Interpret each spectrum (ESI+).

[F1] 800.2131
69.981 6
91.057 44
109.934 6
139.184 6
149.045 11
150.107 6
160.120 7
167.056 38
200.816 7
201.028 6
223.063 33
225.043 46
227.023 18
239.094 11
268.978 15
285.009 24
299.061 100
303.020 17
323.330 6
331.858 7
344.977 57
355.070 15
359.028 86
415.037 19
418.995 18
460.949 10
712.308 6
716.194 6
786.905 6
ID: Reads as siloxane background ion. Observed at 1363 s.

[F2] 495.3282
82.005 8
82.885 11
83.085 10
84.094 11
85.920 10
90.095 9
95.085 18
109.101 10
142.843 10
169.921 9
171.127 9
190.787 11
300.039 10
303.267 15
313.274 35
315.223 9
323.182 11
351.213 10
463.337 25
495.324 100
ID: Fragments with one fitting formula: 109.101 C8H13+, 95.085 C7H11+, 83.085 C6H11+. Observed at 1295 s.

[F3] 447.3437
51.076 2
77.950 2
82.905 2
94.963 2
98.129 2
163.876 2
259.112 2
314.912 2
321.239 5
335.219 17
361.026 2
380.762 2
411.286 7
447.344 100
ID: Likely formula C26H48O4 ([M+Na]+, ion C26H48NaO4+). Observed at 1302 s.

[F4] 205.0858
58.945 6
97.942 7
105.070 9 C8H9+
107.085 12 C8H11+ (loss of C4H2O3)
107.874 5
119.085 9 C9H11+ (loss of C3H2O3)
121.065 13 C8H9O+ (loss of C4H4O2)
121.101 15 C9H13+ (loss of C3O3)
131.085 18 C10H11+ (loss of C2H2O3)
135.080 12 C9H11O+ (loss of C3H2O2)
135.116 21
145.064 10 C10H9O+ (loss of C2H4O2)
145.101 34
149.059 7 C9H9O2+ (loss of C3H4O)
149.096 19 C10H13O+ (loss of C2O2)
149.132 11
159.079 13 C11H11O+ (loss of CH2O2)
159.117 37
160.038 12
163.075 23 C10H11O2+ (loss of C2H2O)
163.111 22
177.127 11
187.075 7 C12H11O2+ (loss of H2O)
187.111 21
187.149 6
190.077 23
203.084 7
205.086 100 C12H13O3+ precursor
ID: The ion is C12H13O3+. Observed at 1156 s.

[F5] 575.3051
72.902 4
73.006 4
87.880 4
97.064 7 C6H9O+
109.100 6 C8H13+
111.044 9 C6H7O2+
115.074 10 C6H11O2+
119.085 7 C9H11+
121.101 5 C9H13+
129.054 37 C6H9O3+
134.163 5
138.126 4
143.069 13 C7H11O3+
156.809 4
156.822 4
157.197 4
161.081 16 C7H13O4+
180.915 4
205.121 4
215.127 100 C11H19O4+
275.124 4
405.716 4
529.611 4
ID: Likely formula C28H46O12 ([M+H]+, ion C28H47O12+). Observed at 1124 s.

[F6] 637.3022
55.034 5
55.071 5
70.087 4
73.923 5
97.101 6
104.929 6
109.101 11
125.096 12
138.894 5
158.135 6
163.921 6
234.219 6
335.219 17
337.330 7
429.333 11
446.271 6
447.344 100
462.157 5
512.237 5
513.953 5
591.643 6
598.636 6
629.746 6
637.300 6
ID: Fragments with one fitting formula: 125.096 C8H13O+, 109.101 C8H13+, 97.101 C7H13+. Observed at 1367 s.

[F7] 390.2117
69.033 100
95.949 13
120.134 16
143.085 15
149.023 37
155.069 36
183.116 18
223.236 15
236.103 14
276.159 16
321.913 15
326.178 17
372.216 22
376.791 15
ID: Fragments with one fitting formula: 149.023 C8H5O3+, 143.085 C11H11+, 69.033 C4H5O+. Often a marker: 149.023 (phthalate); isomers are possible. Observed at 768 s.

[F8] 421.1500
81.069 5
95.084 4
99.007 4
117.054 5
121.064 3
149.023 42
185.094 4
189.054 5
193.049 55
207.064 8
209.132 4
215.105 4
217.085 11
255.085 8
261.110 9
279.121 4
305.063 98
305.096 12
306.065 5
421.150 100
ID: Best ion formula, uncertain: C21H25O9+. A better scan would help confirm this. Observed at 755 s.

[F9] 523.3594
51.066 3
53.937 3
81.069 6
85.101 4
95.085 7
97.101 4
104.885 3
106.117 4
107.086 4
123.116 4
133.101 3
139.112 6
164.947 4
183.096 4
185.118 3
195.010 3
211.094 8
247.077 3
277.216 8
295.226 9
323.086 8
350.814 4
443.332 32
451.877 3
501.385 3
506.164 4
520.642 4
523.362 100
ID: Fragments with one fitting formula: 139.112 C9H15O+, 133.101 C10H13+, 123.116 C9H15+, 107.086 C8H11+, 97.101 C7H13+, 95.085 C7H11+, 85.101 C6H13+, 81.069 C6H9+. Formula candidates: C28H52NaO7+ 0.19. Observed at 1283 s.

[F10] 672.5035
67.054 12 C5H7+
71.085 8 C5H11+
79.054 5 C6H7+
83.085 14 C6H11+
95.085 10 C7H11+
97.101 30 C7H13+
107.085 12 C8H11+
109.101 63 C8H13+
118.939 5
125.096 57 C8H13O+
153.091 5 C9H13O2+
155.106 14 C9H15O2+
156.033 6
171.101 16 C9H15O3+
173.118 15 C9H17O3+
184.828 5
189.112 72 C9H17O4+
191.234 5
205.794 5
225.013 5
227.127 100 C12H19O4+
239.237 10
294.995 5
381.228 11
399.238 15
447.918 5
467.369 19
480.374 8
483.367 14 C28H51O6+
485.062 6
634.218 5
653.277 5
ID: Best ion formula, uncertain: C37H70NO9+. Observed at 1334 s.

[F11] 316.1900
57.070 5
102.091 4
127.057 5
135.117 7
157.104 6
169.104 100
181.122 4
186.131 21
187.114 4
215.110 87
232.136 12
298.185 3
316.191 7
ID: Fragments with one fitting formula: 135.117 C10H15+, 57.070 C4H9+. Observed at 1035 s.

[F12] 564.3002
69.074 7
71.977 5
72.076 6
80.977 5
110.086 5
119.908 5
129.054 17 C6H9O3+
147.065 11 C6H11O4+
148.895 5
152.015 6
201.112 100 C10H17O4+
214.016 5
220.929 5
270.286 6
315.266 6
354.097 7
401.212 23
564.303 11 C26H46NO12+ precursor
ID: Likely formula C26H42O12 ([M+NH4]+, ion C26H46NO12+). Likely class: Carboxylic acids and derivatives. A better scan would help confirm this. Observed at 901 s.
Ranked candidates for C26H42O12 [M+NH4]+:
- O=C(O)CCCCC(=O)OCCCCOC(=O)CCCCC(=O)OCCCCOC(=O)CCCCC(=O)O (in silico) (0.16)
- other (0.84)

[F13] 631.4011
107.086 2
119.085 2
121.101 3 C9H13+
133.101 3 C10H13+
135.117 2
141.881 3
165.092 3
190.859 2
223.145 3
423.289 4
469.314 11
485.306 5 C24H46NaO8+
508.610 2
527.355 71 C27H52NaO8+
589.353 3 C28H54NaO11+ (loss of C3H6)
631.402 100 C31H60NaO11+ precursor
ID: Likely formula C31H60O11 ([M+Na]+, ion C31H60NaO11+). Another ion of the same compound would help confirm this. Observed at 1121 s.

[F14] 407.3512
57.069 14 C4H9+
71.085 43 C5H11+
81.070 10 C6H9+
83.085 8 C6H11+
85.100 9 C6H13+
93.069 9 C7H9+
95.085 15 C7H11+
97.101 10 C7H13+
99.080 8 C6H11O+
105.069 5 C8H9+
107.085 10 C8H11+
109.101 16 C8H13+
113.095 6 C7H13O+
119.085 6 C9H11+
121.101 13 C9H13+
123.116 13 C9H15+
125.096 12 C8H13O+
133.101 11 C10H13+
135.116 9 C10H15+
137.095 6 C9H13O+
139.111 6 C9H15O+
145.100 7 C11H13+
147.116 7 C11H15+
149.095 7
149.131 8 C11H17+
151.112 18 C10H15O+
157.100 6
161.131 7 C12H17+
163.111 6 C11H15O+
165.127 23 C11H17O+
179.142 7 C12H19O+
186.221 33
189.111 9
259.203 9
277.216 100 C18H29O2+
295.226 90 C18H31O3+
ID: Best ion formula, uncertain: C26H47O3+. Observed at 1281 s.
Ranked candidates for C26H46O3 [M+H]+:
- 2-ethylhexyl 9-(5-pentylfuran-2-yl)nonanoate, CCCCCc1ccc(CCCCCCCCC(=O)OCC(CC)CCCC)o1 (0.05)
- 2-ethylhexyl 8-(5-hexylfuran-2-yl)octanoate, CCCCCCc1ccc(CCCCCCCC(=O)OCC(CC)CCCC)o1 (0.05)
- other (0.90)

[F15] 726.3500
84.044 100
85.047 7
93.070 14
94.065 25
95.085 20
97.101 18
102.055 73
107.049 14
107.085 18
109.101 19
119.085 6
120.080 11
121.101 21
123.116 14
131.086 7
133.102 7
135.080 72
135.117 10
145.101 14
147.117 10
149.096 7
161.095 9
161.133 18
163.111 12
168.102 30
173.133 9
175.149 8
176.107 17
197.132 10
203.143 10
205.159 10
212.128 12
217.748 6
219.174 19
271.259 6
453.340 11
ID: Fragments with one fitting formula: 168.102 C9H14NO2+, 163.111 C11H15O+, 161.133 C12H17+, 149.096 C10H13O+, 147.117 C11H15+, 135.080 C9H11O+, 123.116 C9H15+, 121.101 C9H13+, 120.080 C8H10N+, 119.085 C9H11+, 109.101 C8H13+, 107.085 C8H11+, 107.049 C7H7O+, 102.055 C4H8NO2+, 97.101 C7H13+, 95.085 C7H11+, 94.065 C6H8N+, 93.070 C7H9+, 84.044 C4H6NO+. Often a marker: 84.044 (glutamate or glutamine fragment); isomers are possible. Formula candidates: C36H56NO12S+ 0.13. Observed at 1035 s.

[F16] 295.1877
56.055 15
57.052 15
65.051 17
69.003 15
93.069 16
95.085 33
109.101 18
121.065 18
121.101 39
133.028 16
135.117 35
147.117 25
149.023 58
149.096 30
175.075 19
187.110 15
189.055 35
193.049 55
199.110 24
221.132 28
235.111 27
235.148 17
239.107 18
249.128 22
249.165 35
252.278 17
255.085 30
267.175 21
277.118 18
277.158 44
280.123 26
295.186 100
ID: The ion is C15H28NaO4+. Another ion of the same compound would help confirm this. Observed at 1175 s.

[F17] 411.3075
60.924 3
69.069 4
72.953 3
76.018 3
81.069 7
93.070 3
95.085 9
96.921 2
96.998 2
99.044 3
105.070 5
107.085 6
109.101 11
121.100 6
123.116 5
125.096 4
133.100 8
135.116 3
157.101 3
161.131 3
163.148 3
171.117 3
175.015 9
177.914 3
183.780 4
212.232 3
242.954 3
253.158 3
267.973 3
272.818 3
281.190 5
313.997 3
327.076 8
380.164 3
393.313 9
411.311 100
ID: Fragments with one fitting formula: 171.117 C13H15+, 163.148 C12H19+, 135.116 C10H15+, 133.100 C10H13+, 123.116 C9H15+, 109.101 C8H13+, 107.085 C8H11+, 105.070 C8H9+, 99.044 C5H7O2+, 95.085 C7H11+, 93.070 C7H9+, 81.069 C6H9+, 69.069 C5H9+. Observed at 1278 s.

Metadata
Source given for the study: environmental samples
MS platform: Q Exactive
Preparation in this study: Solid-phase extraction (PPL) of seawater and microlayer samples, then untargeted LC-MS/MS on a Q Exactive.
Study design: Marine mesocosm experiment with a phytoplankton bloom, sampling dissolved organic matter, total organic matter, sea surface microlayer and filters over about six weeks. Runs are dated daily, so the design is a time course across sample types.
Material: dissolved organic matter
Extract: solid-phase extraction (PPL)
Setting: seaspray mesocosm
Study: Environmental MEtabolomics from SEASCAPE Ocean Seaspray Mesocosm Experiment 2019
